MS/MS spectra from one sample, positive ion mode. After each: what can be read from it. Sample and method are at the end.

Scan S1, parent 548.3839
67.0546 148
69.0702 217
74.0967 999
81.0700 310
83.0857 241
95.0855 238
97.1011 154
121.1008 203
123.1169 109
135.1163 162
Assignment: Ranked ion formulas (unconfirmed): C32H55NO4P+, score 0.13. By mass alone: 135.1163 C10H15+, 123.1169 C9H15+, 121.1008 C9H13+, 97.1011 C7H13+, 95.0855 C7H11+, 83.0857 C6H11+, 81.0700 C6H9+, 74.0967 C4H12N+, 69.0702 C5H9+, 67.0546 C5H7+. Retention 24.5 min.

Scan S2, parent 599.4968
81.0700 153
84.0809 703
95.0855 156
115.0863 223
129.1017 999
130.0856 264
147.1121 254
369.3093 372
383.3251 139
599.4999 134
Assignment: Tentative composition C34H67N2O6+. Retention 24.1 min.
Peak formulas, by exact mass: 599.4999 C34H67N2O6+ (precursor); 383.3251 C22H43N2O3+; 369.3093 C21H41N2O3+; 147.1121 C6H15N2O2+; 130.0856 C6H12NO2+; 129.1017 C6H13N2O+; 115.0863 C5H11N2O+; 95.0855 C7H11+; 84.0809 C5H10N+; 81.0700 C6H9+

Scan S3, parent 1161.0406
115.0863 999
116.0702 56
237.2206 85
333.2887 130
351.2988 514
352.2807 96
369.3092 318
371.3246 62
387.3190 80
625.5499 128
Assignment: By mass alone: 116.0702 C5H10NO2+, 115.0863 C5H11N2O+. Retention 24.2 min.

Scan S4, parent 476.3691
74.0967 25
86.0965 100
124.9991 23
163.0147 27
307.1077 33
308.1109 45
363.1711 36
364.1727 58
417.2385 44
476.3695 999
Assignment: Tentative composition C27H51NNaO4+. Another ion of the same compound would help confirm this. Retention 24.5 min.

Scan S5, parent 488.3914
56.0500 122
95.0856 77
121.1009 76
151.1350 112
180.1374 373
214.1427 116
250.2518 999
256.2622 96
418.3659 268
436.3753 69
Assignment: Ranked ion formulas (unconfirmed): C27H54NO6+, score 0.70. If C27H54NO6+: fragment formulas: 256.2622 C16H34NO+, 250.2518 C17H32N+, 214.1427 C11H20NO3+, 180.1374 C11H18NO+, 121.1009 C9H13+, 95.0856 C7H11+. Retention 24.1 min.

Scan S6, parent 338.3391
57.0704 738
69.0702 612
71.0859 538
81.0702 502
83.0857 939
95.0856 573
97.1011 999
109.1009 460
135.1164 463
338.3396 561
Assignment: Likely formula C22H43NO ([M+H]+, ion C22H44NO+). Likely class: Fatty Acyls. Retention 24.1 min.
Peak formulas, by exact mass: 338.3396 C22H44NO+ (precursor); 135.1164 C10H15+; 109.1009 C8H13+; 97.1011 C7H13+; 95.0856 C7H11+; 83.0857 C6H11+; 81.0702 C6H9+; 71.0859 C5H11+; 69.0702 C5H9+; 57.0704 C4H9+

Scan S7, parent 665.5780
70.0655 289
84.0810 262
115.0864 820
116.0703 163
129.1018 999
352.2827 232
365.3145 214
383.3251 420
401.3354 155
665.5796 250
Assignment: Likely formula C40H76N2O5 ([M+H]+, ion C40H77N2O5+). Likely class: Carboxylic acids and derivatives. Retention 24.2 min.
Peak formulas, by exact mass: 665.5796 C40H77N2O5+ (precursor); 401.3354 C22H45N2O4+; 383.3251 C22H43N2O3+; 365.3145 C22H41N2O2+; 352.2827 C21H38NO3+; 129.1018 C6H13N2O+; 116.0703 C5H10NO2+; 115.0864 C5H11N2O+; 84.0810 C5H10N+; 70.0655 C4H8N+
Possible structures for C40H76N2O5 [M+H]+ (probability): 0.07 CCCCCCCCC=CCCCCCCCC(=O)OC(CCCCCCCC)CCCCCCCC(=O)NC(CCCN)C(=O)O; 0.06 CCCCCCCCCCCCCC(CC(=O)NC(CCCN)C(=O)O)OC(=O)CCCCCCCCCC1CC1CCCCCC; 0.06 CCCCCCCCC=CCCCCCCCC(=O)OC(CCCCCCCCCCCCCC)CC(=O)NC(CCCN)C(=O)O (in silico); 0.81 not listed

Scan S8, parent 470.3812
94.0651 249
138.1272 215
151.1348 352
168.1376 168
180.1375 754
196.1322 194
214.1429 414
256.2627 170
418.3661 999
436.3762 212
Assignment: Tentative composition C27H52NO5+. Retention 24.1 min.
Peak formulas, by exact mass: 256.2627 C16H34NO+; 214.1429 C11H20NO3+; 196.1322 C11H18NO2+; 180.1375 C11H18NO+; 168.1376 C10H18NO+; 138.1272 C9H16N+; 94.0651 C6H8N+

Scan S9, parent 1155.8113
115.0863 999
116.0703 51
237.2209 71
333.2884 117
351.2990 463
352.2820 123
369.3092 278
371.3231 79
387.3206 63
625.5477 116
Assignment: By mass alone: 116.0703 C5H10NO2+, 115.0863 C5H11N2O+. Retention 24.2 min.

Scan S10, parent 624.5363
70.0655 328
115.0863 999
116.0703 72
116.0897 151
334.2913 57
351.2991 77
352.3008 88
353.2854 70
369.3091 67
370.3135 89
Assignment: Likely formula C37H70N2O5 ([M+H]+, ion C37H71N2O5+). Likely class: Carboxylic acids and derivatives. What was isolated is the M+1 isotope of that ion. Retention 24.5 min.

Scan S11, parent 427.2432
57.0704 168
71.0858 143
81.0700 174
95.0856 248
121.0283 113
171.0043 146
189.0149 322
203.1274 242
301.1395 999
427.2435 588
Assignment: Likely formula C24H36O5 ([M+Na]+, ion C24H36NaO5+). Retention 24.3 min.
Peak formulas, by exact mass: 427.2435 C24H36NaO5+ (precursor); 301.1395 C16H22NaO4+; 203.1274 C10H19O4+; 189.0149 C8H6NaO4+; 121.0283 C7H5O2+; 95.0856 C7H11+; 81.0700 C6H9+; 71.0858 C5H11+; 57.0704 C4H9+
Possible structures for C24H36O5 [M+Na]+ (probability): 0.28 2-O-octanoyl 1-O-octyl benzene-1,2-dicarboxylate, CCCCCCCCOC(=O)c1ccccc1C(=O)OC(=O)CCCCCCC; 0.72 not listed

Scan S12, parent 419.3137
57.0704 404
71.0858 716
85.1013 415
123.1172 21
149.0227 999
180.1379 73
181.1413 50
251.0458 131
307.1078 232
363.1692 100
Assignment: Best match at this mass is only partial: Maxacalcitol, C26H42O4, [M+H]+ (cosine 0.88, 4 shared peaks). Ranked ion formulas (unconfirmed): C26H43O4+, score 0.77. If right, neutral C26H42O4, [M+H]+. If C26H43O4+: assigned ions: 149.0227 C8H5O3+, 85.1013 C6H13+, 71.0858 C5H11+, 57.0704 C4H9+. Retention 24.4 min.

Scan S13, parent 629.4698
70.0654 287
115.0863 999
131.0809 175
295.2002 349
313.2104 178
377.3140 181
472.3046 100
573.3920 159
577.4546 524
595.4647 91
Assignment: Tentative composition C34H65N2O8+. Likely class: Carboxylic acids and derivatives. Retention 24.2 min.
Peak formulas, by exact mass: 295.2002 C16H27N2O3+; 131.0809 C5H11N2O2+; 115.0863 C5H11N2O+; 70.0654 C4H8N+

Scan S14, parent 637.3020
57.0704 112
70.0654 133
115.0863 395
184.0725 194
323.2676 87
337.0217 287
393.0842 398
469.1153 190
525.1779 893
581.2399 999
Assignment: By mass alone: 115.0863 C5H11N2O+, 70.0654 C4H8N+. Retention 24.1 min.

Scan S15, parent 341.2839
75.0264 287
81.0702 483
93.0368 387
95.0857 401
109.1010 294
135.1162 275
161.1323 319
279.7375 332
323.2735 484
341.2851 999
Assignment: Tentative composition C24H37O+. Retention 24.4 min.
Peak formulas, by exact mass: 341.2851 C24H37O+ (precursor); 323.2735 C24H35+ (loss of H2O); 161.1323 C12H17+; 135.1162 C10H15+; 109.1010 C8H13+; 95.0857 C7H11+; 81.0702 C6H9+

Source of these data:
Species: Polaribacter porphyrae
MS platform: Q Exactive Plus
Preparation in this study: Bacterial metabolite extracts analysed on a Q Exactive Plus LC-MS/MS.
Material: bacterial metabolite extract
Setting: Wadden Sea isolate
Study: microbeMASST submission MPI Bremen
Tags: Bacteria, Metabolite extract
MassIVE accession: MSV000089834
